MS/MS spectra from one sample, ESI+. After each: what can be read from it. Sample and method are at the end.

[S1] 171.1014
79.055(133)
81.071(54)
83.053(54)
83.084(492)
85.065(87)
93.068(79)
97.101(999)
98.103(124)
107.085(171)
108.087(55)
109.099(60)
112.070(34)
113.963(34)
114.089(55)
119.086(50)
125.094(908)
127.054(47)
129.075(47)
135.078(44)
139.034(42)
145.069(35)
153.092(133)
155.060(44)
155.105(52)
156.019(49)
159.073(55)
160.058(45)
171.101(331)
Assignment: Composition C9H15O3+; not identified further. This scan alone may not settle the call. Eluted at 2.9 min.

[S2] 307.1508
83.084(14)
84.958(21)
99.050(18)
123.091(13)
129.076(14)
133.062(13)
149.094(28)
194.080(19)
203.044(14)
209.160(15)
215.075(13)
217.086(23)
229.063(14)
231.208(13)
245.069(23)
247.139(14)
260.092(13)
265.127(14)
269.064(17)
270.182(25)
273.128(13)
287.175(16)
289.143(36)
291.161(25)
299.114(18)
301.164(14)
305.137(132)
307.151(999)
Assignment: Best ion formula, uncertain: C15H24NaO5+. This scan alone may not settle the call. Eluted at 2.9 min.

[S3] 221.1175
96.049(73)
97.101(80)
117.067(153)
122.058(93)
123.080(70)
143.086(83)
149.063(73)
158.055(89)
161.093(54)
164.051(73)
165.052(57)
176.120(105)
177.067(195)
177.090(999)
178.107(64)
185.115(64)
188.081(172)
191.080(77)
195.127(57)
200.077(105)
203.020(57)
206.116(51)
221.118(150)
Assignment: Best ion formula, uncertain: C13H17O3+. Eluted at 2.9 min.
Peak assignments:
  97.101 C7H13+
  123.080 C8H11O+ (loss of C5H6O2)
  143.086 C11H11+ (loss of C2H6O3)
  176.120 C12H16O+•
  177.090 C11H13O2+ (loss of C2H4O)
  221.118 precursor

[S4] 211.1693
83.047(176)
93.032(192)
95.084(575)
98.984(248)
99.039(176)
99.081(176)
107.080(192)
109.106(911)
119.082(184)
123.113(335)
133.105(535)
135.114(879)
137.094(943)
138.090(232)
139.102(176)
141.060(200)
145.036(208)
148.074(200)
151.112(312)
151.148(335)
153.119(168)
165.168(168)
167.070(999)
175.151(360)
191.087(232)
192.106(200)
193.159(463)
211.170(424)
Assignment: Composition C13H23O2+; not identified further. May be an in-source fragment. Eluted at 2.9 min.

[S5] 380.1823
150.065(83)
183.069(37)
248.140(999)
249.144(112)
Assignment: [M+H]+ of C18H25N3O6, probably CCCCCC(=O)Cc1cnc2ccn(C3OC(CO)C(O)C3O)c(=O)n12. Eluted at 2.9 min.
Peak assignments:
  150.065 C7H8N3O+
  248.140 C13H18N3O2+ from *n1ccc2ncc(CC(=O)CCCCC)n2c1=O
Ranked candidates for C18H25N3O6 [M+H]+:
  CCCCCC(=O)Cc1cnc2ccn(C3OC(CO)C(O)C3O)c(=O)n12, p=75%
  something else, p=25%

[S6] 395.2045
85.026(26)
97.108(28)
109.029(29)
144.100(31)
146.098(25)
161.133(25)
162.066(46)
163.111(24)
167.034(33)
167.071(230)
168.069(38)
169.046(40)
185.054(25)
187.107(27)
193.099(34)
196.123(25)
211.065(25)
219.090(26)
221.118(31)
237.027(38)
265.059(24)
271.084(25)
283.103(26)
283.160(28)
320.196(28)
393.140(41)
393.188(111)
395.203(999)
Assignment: Composition C19H32NaO7+; not identified further. Another ion of the same compound would help confirm this. Eluted at 2.9 min.

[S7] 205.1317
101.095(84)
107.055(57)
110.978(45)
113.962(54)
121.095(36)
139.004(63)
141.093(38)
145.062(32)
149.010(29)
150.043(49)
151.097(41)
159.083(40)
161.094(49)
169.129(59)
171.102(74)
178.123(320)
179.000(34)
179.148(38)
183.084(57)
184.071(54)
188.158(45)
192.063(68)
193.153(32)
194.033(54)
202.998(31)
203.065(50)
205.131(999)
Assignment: Composition C10H18N2NaO+; not identified further. This scan alone may not settle the call. Eluted at 3.0 min.

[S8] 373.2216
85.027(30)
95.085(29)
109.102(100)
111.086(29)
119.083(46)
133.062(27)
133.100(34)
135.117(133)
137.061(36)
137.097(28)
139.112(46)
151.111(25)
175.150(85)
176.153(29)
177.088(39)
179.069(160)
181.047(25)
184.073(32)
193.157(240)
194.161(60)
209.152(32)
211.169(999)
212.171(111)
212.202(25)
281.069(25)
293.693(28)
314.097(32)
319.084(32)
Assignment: [M+H]+ of C19H32O7; a weak lead is CC1=C(CCC(C)OC2OC(CO)C(O)C(O)C2O)C(C)(C)CC(=O)C1 or something close to it. Eluted at 3.0 min.
Peak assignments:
  109.102 C8H13+
  135.117 C10H15+
  139.112 C9H15O+
  179.069 C10H11O3+
  211.169 C13H23O2+
Ranked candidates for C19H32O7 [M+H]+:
  CC1=C(CCC(C)OC2OC(CO)C(O)C(O)C2O)C(C)(C)CC(=O)C1, p=53%
  something else, p=47%

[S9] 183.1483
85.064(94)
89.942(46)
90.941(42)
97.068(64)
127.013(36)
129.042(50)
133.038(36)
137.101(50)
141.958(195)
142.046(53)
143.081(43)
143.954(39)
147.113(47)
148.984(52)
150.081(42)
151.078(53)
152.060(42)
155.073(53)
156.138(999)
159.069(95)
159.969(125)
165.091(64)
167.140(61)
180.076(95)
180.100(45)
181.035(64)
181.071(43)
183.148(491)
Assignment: C10H19N2O+; most likely C10H18N2O as [M+H]+. No structure assigned. This scan alone may not settle the call. Eluted at 3.0 min.
Peak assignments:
  85.064 C5H9O+ (loss of C5H10N2)
  156.138 C9H18NO+ (loss of HCN)
  183.148 precursor

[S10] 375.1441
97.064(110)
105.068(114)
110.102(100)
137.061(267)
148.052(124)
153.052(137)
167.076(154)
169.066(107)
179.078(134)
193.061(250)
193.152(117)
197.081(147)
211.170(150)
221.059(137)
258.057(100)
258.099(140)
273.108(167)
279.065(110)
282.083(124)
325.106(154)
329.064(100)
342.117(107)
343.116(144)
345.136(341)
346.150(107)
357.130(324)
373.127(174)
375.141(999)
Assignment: C20H23O7+; most likely C20H22O7 as [M+H]+. No structure assigned. Eluted at 3.0 min.

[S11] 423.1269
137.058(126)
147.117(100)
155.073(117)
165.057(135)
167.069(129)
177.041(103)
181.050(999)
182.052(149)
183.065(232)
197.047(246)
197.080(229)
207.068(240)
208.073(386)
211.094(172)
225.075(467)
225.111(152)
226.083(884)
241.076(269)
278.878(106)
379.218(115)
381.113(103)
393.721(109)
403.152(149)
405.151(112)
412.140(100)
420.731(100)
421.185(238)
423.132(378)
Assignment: Best ion formula, uncertain: C20H23O10+. This scan alone may not settle the call. Eluted at 3.0 min.

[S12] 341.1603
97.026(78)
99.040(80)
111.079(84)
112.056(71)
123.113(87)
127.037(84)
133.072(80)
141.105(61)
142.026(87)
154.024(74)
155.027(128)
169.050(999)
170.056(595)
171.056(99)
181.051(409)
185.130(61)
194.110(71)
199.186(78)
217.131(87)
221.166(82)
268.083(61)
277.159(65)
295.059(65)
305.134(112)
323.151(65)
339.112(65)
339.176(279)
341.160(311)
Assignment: Best ion formula, uncertain: C17H25O7+. This scan alone may not settle the call. Eluted at 3.0 min.

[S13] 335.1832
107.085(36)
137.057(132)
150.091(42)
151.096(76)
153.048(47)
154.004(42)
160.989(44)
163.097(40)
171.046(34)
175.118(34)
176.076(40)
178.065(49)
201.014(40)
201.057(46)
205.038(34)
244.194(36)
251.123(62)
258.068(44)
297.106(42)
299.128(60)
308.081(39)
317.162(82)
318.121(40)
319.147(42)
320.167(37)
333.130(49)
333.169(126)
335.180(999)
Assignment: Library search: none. No confident formula. Fragments with one fitting formula: 150.091 C9H12NO+, 107.085 C8H11+. Eluted at 3.0 min.

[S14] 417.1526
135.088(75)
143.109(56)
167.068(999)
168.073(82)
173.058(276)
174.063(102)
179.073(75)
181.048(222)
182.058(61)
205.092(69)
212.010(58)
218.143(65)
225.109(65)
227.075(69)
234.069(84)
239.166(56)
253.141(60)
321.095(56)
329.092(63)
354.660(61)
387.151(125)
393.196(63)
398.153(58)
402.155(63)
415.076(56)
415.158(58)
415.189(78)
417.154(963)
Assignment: Best ion formula, uncertain: C22H25O8+. This scan alone may not settle the call. Eluted at 3.0 min.

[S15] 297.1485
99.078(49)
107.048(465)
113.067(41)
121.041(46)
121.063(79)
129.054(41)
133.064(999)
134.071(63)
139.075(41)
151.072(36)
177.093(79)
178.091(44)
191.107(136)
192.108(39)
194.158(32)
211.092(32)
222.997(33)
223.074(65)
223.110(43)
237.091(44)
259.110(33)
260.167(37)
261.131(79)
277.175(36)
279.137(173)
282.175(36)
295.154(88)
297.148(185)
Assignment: C19H21O3+; most likely C19H20O3 as [M+H]+. No structure assigned. This scan alone may not settle the call. Eluted at 3.0 min.
Peak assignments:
  107.048 C7H7O+
  129.054 C6H9O3+
  133.064 C9H9O+
  139.075 C8H11O2+
  191.107 C12H15O2+
  237.091 C16H13O2+ (loss of C3H8O)
  279.137 C19H19O2+ (loss of H2O)
  297.148 precursor

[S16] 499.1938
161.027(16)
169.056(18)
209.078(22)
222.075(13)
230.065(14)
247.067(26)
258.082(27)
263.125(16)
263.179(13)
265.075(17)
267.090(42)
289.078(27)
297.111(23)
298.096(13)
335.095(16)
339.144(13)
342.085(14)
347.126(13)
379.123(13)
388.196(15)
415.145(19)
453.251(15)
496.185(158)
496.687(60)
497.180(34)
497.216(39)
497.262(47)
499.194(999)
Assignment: Best ion formula, uncertain: C25H32NaO9+. This scan alone may not settle the call. Eluted at 3.1 min.

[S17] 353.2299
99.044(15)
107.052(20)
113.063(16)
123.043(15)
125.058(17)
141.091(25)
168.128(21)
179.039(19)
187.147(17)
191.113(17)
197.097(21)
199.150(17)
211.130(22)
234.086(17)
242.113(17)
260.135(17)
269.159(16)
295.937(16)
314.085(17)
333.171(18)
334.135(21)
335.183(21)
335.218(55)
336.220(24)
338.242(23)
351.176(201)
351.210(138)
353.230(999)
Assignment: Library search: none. No confident formula. Losses from the precursor: H2O to 335.218. Fragments with one fitting formula: 141.091 C8H13O2+, 99.044 C5H7O2+. Eluted at 3.1 min.

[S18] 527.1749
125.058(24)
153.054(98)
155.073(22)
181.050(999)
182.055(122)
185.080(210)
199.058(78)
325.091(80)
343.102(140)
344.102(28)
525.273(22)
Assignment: [M+H]+ of C24H30O13; a weak lead is COc1cc(C(=O)OCC2OC(Oc3cc(OC)c(OC)c(OC)c3)C(O)C(O)C2O)cc(OC)c1O or something close to it. Likely class: Tannins. Eluted at 3.1 min.
Peak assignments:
  153.054 C8H9O3+
  181.050 C9H9O4+
  185.080 C9H13O4+
  325.091 C15H17O8+
  343.102 C15H19O9+
Ranked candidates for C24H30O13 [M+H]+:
  COc1cc(C(=O)OCC2OC(Oc3cc(OC)c(OC)c(OC)c3)C(O)C(O)C2O)cc(OC)c1O, p=12%
  COc1cc(OC)c(OC2OC(COC(=O)c3cc(OC)c(O)c(OC)c3)C(O)C(O)C2O)c(OC)c1 (in silico), p=4%
  something else, p=84%

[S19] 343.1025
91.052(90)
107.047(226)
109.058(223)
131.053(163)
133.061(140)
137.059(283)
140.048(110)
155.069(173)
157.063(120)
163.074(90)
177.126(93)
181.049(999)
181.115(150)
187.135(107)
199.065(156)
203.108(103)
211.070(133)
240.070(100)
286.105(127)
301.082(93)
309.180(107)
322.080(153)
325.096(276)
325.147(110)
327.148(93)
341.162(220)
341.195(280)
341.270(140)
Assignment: Best ion formula, uncertain: C15H19O9+. Some main peaks are unassigned, so the spectrum may be mixed. Eluted at 3.1 min.
